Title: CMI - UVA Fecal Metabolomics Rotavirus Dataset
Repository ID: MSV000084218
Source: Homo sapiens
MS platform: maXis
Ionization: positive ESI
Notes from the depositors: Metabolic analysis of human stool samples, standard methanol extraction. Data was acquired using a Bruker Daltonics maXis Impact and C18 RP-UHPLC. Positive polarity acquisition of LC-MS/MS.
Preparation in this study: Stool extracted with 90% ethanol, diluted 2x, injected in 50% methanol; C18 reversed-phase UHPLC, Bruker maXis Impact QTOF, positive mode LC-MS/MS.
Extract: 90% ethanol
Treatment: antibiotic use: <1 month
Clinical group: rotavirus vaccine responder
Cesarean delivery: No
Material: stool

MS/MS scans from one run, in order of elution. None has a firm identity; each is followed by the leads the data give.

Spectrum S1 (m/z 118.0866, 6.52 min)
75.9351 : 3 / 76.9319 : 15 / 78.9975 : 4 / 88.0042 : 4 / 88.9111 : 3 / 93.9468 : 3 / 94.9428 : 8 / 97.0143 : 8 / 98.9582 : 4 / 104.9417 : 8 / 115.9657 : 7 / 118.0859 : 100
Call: Best ion formula, uncertain: C5H12NO2+.

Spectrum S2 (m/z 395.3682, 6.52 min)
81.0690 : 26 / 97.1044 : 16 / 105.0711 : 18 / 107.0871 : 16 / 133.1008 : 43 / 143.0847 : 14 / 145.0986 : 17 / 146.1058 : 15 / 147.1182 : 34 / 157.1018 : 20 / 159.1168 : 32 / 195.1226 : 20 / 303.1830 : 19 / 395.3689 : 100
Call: Best ion formula, uncertain: C29H47+. A better scan would help confirm this.

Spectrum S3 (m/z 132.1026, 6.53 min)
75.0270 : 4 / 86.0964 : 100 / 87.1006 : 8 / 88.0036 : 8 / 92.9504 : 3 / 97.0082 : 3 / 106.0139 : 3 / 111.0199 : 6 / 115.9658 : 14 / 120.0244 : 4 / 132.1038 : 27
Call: Ion C6H14NO2+, likely [M+H]+ of C6H13NO2; structure open. Class: Carboxylic acids and derivatives. A better scan would help confirm this.
Candidates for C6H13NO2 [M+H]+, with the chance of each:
47% Leucine, CC(C)CC(N)C(=O)O
6% Isoleucine, CCC(C)C(N)C(=O)O
47% not listed
Peak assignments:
86.0964 C5H12N+ (CH2O2 lost)
132.1038 precursor

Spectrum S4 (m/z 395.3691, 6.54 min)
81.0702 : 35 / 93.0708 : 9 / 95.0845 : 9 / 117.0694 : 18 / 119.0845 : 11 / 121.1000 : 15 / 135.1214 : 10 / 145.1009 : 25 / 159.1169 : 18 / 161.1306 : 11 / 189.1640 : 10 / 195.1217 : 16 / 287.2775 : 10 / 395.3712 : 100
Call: Small ions: 159.1169 C12H15+, 93.0708 C7H9+, 81.0702 C6H9+.

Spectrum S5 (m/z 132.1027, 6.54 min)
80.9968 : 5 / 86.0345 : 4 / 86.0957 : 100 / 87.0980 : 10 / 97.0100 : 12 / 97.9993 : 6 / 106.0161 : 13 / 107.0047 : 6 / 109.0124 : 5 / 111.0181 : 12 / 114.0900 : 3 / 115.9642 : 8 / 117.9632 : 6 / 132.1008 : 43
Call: Ion formula C6H14NO2+; adduct and structure open. A better scan would help confirm this.

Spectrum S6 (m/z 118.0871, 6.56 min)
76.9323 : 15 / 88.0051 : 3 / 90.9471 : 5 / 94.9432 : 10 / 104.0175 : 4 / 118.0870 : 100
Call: Ion formula C5H12NO2+; adduct and structure open. A better scan would help confirm this.

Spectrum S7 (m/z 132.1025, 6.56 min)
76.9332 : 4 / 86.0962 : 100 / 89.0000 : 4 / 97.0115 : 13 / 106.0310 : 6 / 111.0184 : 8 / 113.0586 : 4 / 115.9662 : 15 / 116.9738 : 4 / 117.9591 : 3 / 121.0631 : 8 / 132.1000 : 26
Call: Tentatively Leucine, CC(C)CC(N)C(=O)O or a related isomer (C6H13NO2, [M+H]+). Class: Carboxylic acids and derivatives.
Candidates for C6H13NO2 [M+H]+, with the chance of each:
51% Leucine, CC(C)CC(N)C(=O)O
7% Isoleucine, CCC(C)C(N)C(=O)O
42% not listed
Peak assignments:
86.0962 C5H12N+ (CH2O2 lost)

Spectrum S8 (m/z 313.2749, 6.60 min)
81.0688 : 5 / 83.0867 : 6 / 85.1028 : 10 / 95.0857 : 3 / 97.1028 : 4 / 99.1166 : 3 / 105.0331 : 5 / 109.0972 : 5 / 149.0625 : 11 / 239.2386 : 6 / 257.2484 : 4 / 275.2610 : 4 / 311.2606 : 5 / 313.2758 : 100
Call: Ion formula C19H37O3+; adduct and structure open.

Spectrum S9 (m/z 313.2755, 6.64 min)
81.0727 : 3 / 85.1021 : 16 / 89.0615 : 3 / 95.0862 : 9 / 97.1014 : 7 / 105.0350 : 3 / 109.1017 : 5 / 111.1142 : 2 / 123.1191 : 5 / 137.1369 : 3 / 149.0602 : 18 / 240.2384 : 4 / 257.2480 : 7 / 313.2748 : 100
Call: Ion formula C19H37O3+; adduct and structure open. A better scan would help confirm this.

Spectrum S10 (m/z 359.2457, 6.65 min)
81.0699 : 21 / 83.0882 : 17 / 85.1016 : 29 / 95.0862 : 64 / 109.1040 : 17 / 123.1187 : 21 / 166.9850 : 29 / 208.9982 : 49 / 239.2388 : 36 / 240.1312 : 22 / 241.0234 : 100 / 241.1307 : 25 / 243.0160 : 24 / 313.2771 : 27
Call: Small ions: 95.0862 C7H11+, 85.1016 C6H13+, 81.0699 C6H9+.

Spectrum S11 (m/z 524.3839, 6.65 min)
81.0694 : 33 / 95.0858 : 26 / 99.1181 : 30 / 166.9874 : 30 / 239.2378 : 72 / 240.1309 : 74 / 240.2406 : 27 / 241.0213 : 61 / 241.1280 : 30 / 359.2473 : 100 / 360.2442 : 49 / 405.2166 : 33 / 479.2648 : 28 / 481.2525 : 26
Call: Small ions: 95.0858 C7H11+.

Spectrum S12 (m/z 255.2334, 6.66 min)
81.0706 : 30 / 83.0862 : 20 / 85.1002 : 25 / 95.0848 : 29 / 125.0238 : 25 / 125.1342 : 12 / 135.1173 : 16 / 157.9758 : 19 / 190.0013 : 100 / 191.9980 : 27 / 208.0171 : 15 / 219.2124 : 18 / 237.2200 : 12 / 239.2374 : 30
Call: Ion formula C16H31O2+; adduct and structure open. A better scan would help confirm this. Much of the strong signal is not assigned to this ion.

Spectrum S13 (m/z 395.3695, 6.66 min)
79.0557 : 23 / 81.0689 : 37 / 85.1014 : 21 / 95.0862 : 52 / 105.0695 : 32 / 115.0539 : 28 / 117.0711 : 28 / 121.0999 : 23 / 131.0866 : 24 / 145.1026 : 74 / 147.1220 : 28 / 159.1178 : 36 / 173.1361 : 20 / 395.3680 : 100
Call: Best ion formula, uncertain: C29H47+.

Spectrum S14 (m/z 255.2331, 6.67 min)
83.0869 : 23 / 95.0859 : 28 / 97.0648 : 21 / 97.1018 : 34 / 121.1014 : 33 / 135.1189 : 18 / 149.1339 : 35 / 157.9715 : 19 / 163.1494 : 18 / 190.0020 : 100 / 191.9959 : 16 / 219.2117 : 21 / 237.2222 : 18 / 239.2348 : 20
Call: Ion formula C16H31O2+; adduct and structure open. A better scan would help confirm this. Much of the strong signal is not assigned to this ion.

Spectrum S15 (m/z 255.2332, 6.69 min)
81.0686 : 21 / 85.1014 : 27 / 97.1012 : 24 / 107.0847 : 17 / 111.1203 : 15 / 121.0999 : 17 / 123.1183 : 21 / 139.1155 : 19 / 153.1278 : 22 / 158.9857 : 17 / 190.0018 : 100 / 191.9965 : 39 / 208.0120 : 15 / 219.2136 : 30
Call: Ion formula C16H31O2+; adduct and structure open.

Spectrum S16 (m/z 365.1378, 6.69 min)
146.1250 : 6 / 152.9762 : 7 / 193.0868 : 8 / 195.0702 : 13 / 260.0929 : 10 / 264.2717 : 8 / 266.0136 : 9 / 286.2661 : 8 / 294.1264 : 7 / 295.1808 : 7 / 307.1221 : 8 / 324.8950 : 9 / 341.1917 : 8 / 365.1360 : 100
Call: Best ion formula, uncertain: C20H22NaO5+. A better scan would help confirm this.

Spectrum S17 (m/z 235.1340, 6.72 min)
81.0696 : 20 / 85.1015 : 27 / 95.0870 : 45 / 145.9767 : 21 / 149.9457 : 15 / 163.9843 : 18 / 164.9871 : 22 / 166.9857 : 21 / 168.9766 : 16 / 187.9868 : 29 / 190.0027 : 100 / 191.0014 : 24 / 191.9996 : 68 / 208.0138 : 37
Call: Best ion formula, uncertain: C14H19O3+. Much of the strong signal is not assigned to this ion.

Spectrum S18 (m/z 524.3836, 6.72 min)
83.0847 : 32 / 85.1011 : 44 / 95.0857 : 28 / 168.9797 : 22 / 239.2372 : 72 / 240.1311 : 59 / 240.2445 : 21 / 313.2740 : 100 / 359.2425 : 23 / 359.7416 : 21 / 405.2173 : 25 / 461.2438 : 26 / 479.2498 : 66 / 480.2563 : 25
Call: Small ions: 95.0857 C7H11+, 85.1011 C6H13+.

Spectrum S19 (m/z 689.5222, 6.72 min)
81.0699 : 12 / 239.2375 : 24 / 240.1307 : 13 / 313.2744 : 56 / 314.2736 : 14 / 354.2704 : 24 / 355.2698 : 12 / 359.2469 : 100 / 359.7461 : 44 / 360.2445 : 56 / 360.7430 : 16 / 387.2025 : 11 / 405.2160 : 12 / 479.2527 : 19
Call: Small ions: 81.0699 C6H9+.

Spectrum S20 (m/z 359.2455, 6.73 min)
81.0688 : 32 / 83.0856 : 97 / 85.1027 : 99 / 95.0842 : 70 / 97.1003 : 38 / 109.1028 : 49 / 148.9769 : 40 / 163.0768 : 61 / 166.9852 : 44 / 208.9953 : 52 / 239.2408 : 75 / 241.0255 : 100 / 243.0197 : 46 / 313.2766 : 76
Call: Small ions: 83.0856 C6H11+.

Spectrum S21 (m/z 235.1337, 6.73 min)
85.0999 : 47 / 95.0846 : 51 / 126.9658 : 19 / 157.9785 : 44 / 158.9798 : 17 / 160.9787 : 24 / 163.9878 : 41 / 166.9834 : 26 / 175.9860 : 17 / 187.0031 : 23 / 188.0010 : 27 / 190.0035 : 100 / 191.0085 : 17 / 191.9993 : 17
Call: Best ion formula, uncertain: C14H19O3+. A better scan would help confirm this. Much of the strong signal is not assigned to this ion.

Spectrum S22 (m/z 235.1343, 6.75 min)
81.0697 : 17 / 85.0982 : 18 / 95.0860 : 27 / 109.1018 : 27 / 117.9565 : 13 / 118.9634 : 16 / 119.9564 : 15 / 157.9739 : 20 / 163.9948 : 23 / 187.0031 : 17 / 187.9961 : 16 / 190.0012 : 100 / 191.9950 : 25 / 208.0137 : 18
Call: Best ion formula, uncertain: C14H19O3+. A better scan would help confirm this. Much of the strong signal is not assigned to this ion.

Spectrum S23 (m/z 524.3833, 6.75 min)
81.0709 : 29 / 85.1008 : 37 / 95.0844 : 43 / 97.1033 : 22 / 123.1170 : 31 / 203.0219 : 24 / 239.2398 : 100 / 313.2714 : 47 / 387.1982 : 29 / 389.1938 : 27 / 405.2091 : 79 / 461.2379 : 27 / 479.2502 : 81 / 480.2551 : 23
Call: Small ions: 123.1170 C9H15+.

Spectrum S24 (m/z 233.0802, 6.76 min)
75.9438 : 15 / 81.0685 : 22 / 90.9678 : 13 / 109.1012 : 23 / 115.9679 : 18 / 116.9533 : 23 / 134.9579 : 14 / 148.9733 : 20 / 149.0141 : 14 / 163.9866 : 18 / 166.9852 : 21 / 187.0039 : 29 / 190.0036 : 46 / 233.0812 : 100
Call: Small ions: 109.1012 C8H13+.

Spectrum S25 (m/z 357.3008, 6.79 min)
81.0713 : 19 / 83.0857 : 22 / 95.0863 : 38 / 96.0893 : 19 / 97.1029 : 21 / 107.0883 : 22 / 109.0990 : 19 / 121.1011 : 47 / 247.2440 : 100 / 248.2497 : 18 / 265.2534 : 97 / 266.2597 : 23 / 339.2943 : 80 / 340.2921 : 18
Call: Ion formula C21H41O4+; adduct and structure open. A better scan would help confirm this.

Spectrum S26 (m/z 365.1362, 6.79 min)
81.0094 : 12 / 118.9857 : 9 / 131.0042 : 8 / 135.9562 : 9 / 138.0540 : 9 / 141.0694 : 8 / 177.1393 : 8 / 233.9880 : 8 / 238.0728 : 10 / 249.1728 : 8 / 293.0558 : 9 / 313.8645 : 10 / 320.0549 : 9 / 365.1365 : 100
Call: Best ion formula, uncertain: C20H22NaO5+. A better scan would help confirm this.

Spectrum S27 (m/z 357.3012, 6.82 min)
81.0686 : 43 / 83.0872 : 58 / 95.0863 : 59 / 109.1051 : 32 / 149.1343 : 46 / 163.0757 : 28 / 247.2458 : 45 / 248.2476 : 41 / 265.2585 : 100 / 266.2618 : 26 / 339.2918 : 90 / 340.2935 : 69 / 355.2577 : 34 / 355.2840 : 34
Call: Ion formula C21H41O4+; adduct and structure open. Much of the strong signal is not assigned to this ion.

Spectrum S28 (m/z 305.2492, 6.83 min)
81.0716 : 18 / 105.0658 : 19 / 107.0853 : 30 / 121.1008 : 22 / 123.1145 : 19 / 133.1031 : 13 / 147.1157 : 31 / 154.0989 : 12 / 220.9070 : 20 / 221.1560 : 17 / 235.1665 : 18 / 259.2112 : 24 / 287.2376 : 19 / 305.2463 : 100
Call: Mass differences fit H2O to 287.2376. Small ions: 105.0658 C3H9N2O2+.

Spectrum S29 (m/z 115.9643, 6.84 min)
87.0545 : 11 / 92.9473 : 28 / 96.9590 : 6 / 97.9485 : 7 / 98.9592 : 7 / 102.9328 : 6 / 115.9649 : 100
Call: Likely inorganic or metal-containing ion.
